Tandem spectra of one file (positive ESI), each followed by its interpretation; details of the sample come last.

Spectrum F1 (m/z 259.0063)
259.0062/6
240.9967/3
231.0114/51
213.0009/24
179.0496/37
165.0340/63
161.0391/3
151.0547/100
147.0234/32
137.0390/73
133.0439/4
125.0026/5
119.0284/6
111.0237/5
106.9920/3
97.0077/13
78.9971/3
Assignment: Losses from the precursor: CO to 231.0114, CH2O2 to 213.0009, SO3 to 179.0496. Fragments with one fitting formula: 151.0547 C12H7+. Observed at 50 s.

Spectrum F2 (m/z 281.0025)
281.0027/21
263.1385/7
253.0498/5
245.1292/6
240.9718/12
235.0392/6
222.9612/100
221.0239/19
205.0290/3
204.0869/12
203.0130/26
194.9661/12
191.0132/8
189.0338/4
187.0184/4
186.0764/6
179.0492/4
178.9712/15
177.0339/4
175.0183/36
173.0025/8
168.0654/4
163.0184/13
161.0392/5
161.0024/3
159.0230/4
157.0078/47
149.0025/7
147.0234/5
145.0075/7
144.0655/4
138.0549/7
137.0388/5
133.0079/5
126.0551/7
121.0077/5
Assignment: Ion formula probably C9H10N2NaO3S2+. Confidence 0.66. Observed at 50 s.
Annotated peaks: 126.0551 C6H8NO2+; 133.0079 C6H6NaS+; 138.0549 C7H8NO2+; 159.0230 C5H7N2O2S+; 161.0392 C8H10NaS+; 163.0184 C7H8NaOS+; 168.0654 C8H10NO3+; 178.9712 C5H4N2NaS2+; 191.0132 C8H8NaO2S+ (loss of CH2N2OS); 194.9661 C5H4N2NaOS2+ (loss of C4H6O2); 203.0130 C9H8NaO2S+ (loss of H2N2OS); 221.0239 C9H10NaO3S+ (loss of N2S); 222.9612 C6H4N2NaO2S2+ (loss of C3H6O); 240.9718 C6H6N2NaO3S2+ (loss of C3H4); 281.0027 C9H10N2NaO3S2+ precursor

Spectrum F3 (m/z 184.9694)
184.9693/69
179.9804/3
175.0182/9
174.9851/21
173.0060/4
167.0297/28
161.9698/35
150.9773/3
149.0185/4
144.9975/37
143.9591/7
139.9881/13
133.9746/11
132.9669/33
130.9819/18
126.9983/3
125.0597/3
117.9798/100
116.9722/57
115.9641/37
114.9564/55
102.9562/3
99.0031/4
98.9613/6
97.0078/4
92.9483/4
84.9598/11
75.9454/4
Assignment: Reads as inorganic or metal-containing ion. Confidence 0.80. Observed at 50 s.

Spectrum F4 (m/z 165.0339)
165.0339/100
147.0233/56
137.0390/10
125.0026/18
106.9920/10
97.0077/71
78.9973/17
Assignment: Losses from the precursor: H2O to 147.0233, CO to 137.0390. Observed at 51 s.

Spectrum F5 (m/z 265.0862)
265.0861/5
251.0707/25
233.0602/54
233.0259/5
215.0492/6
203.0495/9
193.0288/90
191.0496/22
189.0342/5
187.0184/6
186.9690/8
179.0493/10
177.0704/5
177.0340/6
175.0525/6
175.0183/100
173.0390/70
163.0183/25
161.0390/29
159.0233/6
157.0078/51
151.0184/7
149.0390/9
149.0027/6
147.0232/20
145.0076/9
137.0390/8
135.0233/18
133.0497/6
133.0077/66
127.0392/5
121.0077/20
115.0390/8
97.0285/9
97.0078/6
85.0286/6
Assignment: Ion formula probably C17H13O3+. Confidence 0.59. Observed at 52 s.
Annotated peaks: 85.0286 C4H5O2+; 97.0285 C5H5O2+; 115.0390 C5H7O3+; 127.0392 C6H7O3+; 177.0704 C14H9+ (loss of C3H4O3); 179.0493 C13H7O+ (loss of C4H6O2); 233.0602 C16H9O2+ (loss of CH4O); 251.0707 C16H11O3+ (loss of CH2); 265.0861 C17H13O3+ precursor

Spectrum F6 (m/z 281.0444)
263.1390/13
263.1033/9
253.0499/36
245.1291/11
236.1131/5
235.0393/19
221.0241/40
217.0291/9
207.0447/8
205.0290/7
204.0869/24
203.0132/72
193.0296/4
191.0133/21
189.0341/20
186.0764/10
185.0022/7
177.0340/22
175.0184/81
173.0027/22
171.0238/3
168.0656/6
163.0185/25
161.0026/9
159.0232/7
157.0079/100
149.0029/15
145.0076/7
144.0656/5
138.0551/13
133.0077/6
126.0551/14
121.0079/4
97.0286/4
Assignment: Ion formula probably C16H9O5+. Confidence 0.54. Observed at 55 s.
Annotated peaks: 253.0499 C15H9O4+ (loss of CO)

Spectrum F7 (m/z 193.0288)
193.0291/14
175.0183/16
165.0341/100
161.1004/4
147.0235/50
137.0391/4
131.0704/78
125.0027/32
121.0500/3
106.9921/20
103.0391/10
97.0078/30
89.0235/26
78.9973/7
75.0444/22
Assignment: Losses from the precursor: H2O to 175.0183, CO to 165.0341, CH2O2 to 147.0235. Fragments with one fitting formula: 103.0391 C4H7O3+, 89.0235 C3H5O3+, 75.0444 C3H7O2+. Observed at 55 s.

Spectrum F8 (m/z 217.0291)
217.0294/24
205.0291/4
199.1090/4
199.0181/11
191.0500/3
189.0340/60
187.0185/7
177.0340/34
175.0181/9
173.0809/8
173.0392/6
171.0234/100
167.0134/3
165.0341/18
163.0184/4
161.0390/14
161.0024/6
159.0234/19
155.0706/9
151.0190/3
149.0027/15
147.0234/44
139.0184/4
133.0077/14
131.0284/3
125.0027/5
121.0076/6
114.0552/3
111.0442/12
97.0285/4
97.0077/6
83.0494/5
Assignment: Losses from the precursor: H2O to 199.0181, CO to 189.0340, CH2O2 to 171.0234. Fragments with one fitting formula: 111.0442 C6H7O2+. Observed at 58 s.

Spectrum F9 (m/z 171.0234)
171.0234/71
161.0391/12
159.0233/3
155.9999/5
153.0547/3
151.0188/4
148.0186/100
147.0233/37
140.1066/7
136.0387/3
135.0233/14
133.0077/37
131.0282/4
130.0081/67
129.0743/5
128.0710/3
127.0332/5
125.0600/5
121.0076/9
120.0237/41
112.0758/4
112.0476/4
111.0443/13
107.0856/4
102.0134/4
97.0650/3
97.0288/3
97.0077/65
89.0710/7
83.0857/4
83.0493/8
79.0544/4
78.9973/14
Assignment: Fragments with one fitting formula: 111.0443 C6H7O2+, 83.0493 C5H7O+. Observed at 61 s.

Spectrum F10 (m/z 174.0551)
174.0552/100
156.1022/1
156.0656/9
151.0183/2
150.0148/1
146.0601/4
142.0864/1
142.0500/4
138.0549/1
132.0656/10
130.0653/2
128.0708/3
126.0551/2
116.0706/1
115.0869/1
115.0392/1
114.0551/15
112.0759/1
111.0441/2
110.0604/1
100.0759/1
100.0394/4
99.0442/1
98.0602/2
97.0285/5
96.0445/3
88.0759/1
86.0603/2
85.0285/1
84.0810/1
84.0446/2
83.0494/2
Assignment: Likely formula C10H7NO2 ([M+H]+, ion C10H8NO2+). Observed at 62 s.

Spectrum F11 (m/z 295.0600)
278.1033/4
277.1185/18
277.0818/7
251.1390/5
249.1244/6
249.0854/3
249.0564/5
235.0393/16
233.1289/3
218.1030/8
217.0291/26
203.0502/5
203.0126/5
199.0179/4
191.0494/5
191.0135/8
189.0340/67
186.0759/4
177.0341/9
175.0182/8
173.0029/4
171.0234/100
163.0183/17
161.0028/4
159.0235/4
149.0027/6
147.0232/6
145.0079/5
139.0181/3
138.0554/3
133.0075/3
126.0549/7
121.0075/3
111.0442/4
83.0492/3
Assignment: Tentative formulas, best first: C17H11O5+ (score 0.84, explains 67%). Losses from the precursor: C2H4O2 to 235.0393, C5H8O4 to 163.0183. Observed at 63 s.

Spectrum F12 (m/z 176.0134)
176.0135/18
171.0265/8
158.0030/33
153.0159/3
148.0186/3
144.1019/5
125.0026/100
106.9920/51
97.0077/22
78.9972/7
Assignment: Losses from the precursor: H2O to 158.0030. Observed at 65 s.

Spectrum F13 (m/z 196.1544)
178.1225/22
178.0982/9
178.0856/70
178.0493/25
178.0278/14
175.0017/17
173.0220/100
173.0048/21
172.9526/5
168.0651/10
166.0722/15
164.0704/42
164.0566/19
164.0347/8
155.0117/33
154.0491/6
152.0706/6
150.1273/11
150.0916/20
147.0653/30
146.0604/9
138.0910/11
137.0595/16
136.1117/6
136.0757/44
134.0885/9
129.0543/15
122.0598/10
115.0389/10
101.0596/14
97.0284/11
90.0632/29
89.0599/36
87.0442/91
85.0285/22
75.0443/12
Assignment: Ion formula probably C8H22NO4+. This spectrum alone may not be enough to confirm it. Observed at 66 s.

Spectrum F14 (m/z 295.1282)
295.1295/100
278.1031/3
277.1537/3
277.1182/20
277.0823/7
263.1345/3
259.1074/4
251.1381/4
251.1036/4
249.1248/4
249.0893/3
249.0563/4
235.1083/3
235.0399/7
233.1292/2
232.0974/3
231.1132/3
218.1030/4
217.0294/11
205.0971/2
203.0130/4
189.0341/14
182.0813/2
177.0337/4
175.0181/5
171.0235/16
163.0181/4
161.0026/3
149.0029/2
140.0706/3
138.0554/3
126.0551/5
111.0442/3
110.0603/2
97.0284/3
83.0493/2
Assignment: Ion formula C14H19N2O5+; adduct and structure open. This scan alone may not settle the call. Observed at 68 s.

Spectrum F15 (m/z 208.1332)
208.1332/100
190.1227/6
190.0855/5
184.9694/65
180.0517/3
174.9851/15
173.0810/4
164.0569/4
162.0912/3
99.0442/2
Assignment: Ion formula probably C12H18NO2+. May be an in-source fragment. Observed at 70 s.

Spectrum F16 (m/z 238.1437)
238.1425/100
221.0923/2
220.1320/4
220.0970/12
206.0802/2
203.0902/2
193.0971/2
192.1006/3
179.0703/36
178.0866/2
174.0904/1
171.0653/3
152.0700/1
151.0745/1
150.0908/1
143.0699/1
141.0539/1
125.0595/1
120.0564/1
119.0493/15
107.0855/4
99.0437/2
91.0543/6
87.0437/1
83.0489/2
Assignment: Losses from the precursor: C3H9N to 179.0703. Fragments with one fitting formula: 107.0855 C8H11+, 91.0543 C7H7+. Possible markers: 91.0543 (benzyl or tropylium). Observed at 74 s.

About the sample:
Source given for the study: environmental samples
MS platform: Q-Exactive
Preparation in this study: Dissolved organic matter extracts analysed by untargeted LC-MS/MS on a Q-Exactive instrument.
Method: Q-Exactive LC-MS/MS
Material: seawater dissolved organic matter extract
Title: DOM Scripps Pier - 02162016
